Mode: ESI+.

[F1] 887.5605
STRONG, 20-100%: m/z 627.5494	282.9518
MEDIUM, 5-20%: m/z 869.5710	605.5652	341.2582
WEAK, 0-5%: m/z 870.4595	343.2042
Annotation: Best ion formula, uncertain: C45H85NaO13P+. This scan alone may not settle the call. It comes off at 32.7 min.

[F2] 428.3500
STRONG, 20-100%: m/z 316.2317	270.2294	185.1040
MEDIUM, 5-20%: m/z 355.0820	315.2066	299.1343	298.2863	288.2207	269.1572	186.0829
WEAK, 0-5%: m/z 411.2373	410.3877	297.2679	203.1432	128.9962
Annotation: Best ion formula, uncertain: C28H46NO2+. This scan alone may not settle the call. Some main peaks are unassigned, so the spectrum may be mixed. It comes off at 32.7 min.

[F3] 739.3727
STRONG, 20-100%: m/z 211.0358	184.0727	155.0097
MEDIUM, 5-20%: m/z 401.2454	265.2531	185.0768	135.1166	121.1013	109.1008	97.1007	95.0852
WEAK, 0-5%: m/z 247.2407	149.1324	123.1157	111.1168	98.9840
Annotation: Fragments with one fitting formula: 135.1166 C10H15+, 121.1013 C9H13+, 109.1008 C8H13+, 97.1007 C7H13+, 95.0852 C7H11+. It comes off at 32.8 min.

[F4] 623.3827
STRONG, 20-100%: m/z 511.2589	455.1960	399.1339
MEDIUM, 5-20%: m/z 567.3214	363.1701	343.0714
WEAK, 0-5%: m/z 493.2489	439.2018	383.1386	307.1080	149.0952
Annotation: Candidate ion formulas, none certain: C38H56O5P+ 0.44. It comes off at 32.9 min.

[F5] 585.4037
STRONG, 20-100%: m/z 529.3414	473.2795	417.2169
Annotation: Best ion formula, uncertain: C36H58O4P+. Likely class: Benzene and substituted derivatives. It comes off at 33.0 min.
Assigned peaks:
529.3414 C32H50O4P+ (C4H8 lost)
473.2795 C28H42O4P+
417.2169 C24H34O4P+

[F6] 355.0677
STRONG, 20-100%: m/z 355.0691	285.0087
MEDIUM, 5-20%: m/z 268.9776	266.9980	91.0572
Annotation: Reads as siloxane background ion. It comes off at 33.1 min.

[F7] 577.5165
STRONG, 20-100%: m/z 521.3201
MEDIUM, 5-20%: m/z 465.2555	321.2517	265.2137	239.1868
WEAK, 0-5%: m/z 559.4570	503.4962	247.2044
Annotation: Best ion formula, uncertain: C37H69O4+. This scan alone may not settle the call. Some main peaks are unassigned, so the spectrum may be mixed. It comes off at 33.2 min.

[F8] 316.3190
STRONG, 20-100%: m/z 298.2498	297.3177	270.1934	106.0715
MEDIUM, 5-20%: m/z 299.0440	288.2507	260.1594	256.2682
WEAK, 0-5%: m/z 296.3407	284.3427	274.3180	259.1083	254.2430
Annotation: Best ion formula, uncertain: C19H42NO2+. This scan alone may not settle the call. It comes off at 33.4 min.

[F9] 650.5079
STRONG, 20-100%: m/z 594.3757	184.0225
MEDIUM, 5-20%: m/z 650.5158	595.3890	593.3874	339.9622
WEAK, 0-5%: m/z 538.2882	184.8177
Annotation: Reads as inorganic or metal-containing ion. This scan alone may not settle the call. It comes off at 33.5 min.

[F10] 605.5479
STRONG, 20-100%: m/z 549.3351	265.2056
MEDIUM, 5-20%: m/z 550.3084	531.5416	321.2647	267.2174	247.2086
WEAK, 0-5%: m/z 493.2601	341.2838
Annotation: The ion is C39H73O4+. This scan alone may not settle the call. Some main peaks are unassigned, so the spectrum may be mixed. It comes off at 33.6 min.

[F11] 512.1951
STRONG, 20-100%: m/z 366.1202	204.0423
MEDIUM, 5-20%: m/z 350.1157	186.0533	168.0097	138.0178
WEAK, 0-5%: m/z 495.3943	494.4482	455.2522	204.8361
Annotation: The ion is C20H34NO14+. This scan alone may not settle the call. It comes off at 33.6 min.

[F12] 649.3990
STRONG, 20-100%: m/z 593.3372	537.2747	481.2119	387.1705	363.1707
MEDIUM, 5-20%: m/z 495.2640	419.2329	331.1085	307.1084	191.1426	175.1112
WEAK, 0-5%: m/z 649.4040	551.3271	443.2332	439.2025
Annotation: Mass differences fit C4H8 to 593.3372. Candidate ion formulas, none certain: C40H58O5P+ 0.42; C30H57N4O11+ 0.11. It comes off at 33.7 min.

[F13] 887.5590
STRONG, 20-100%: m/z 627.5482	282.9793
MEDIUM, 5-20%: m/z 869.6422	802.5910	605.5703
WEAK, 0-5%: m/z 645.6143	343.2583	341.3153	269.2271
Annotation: Likely the lipid PI 38:4 (C47H83O13P, [M+H]+). This scan alone may not settle the call. It comes off at 33.8 min.
Assigned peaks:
627.5482 C45H71O+

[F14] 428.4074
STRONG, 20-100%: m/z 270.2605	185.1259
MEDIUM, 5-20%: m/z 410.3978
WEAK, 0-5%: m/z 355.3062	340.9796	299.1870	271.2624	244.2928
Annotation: The ion is C26H54NO3+. This scan alone may not settle the call. Some main peaks are unassigned, so the spectrum may be mixed. It comes off at 33.9 min.

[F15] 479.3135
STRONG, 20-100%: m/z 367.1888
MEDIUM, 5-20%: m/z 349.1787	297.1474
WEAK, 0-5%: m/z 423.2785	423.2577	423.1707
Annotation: Best ion formula, uncertain: C31H43O4+. It comes off at 34.0 min.
Assigned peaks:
367.1888 C23H27O4+
349.1787 C23H25O3+
297.1474 C19H21O3+

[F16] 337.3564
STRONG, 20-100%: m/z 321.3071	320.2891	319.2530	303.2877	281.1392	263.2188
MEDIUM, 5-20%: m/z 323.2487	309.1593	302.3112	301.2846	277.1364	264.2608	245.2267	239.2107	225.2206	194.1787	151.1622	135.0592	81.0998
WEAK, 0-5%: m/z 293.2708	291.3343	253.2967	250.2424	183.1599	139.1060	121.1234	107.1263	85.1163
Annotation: Best ion formula, uncertain: C22H45N2+. Some main peaks are unassigned, so the spectrum may be mixed. It comes off at 34.1 min.

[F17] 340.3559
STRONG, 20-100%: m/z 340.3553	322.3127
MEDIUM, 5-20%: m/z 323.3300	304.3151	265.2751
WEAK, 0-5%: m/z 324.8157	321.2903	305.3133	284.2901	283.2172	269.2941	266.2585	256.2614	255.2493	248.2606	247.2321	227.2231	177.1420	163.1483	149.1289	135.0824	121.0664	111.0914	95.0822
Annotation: Best ion formula, uncertain: C22H46NO+. It comes off at 34.2 min.

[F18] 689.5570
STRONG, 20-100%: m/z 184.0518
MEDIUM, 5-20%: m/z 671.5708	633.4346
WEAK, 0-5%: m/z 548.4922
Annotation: Best ion formula, uncertain: C38H78N2O6P+. This scan alone may not settle the call. It comes off at 34.2 min.

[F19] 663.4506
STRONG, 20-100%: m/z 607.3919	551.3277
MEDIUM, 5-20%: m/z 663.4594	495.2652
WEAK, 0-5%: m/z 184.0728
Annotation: Likely Tris(2,4-di-tert-butylphenyl)phosphate, CC(C)(C)c1ccc(OP(=O)(Oc2ccc(C(C)(C)C)cc2C(C)(C)C)Oc2ccc(C(C)(C)C)cc2C(C)(C)C)c(C(C)(C)C)c1 or a close isomer (C42H63O4P, [M+H]+). It comes off at 34.2 min.
Assigned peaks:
551.3277 C34H48O4P+
495.2652 C30H40O4P+
Candidates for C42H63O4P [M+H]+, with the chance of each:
0.38 Tris(2,4-di-tert-butylphenyl)phosphate, CC(C)(C)c1ccc(OP(=O)(Oc2ccc(C(C)(C)C)cc2C(C)(C)C)Oc2ccc(C(C)(C)C)cc2C(C)(C)C)c(C(C)(C)C)c1
0.62 not listed

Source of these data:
Species: Homo sapiens
MS platform: LTQ Orbitrap Velos
Preparation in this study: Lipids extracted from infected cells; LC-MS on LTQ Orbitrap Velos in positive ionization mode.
Sample metadata: material: cells; method: lipidomics, positive ionization, LTQ Orbitrap Velos; strain: 2B4; treatment: mock infection; dose: MOI 5; time: 12 h post-infection
Study: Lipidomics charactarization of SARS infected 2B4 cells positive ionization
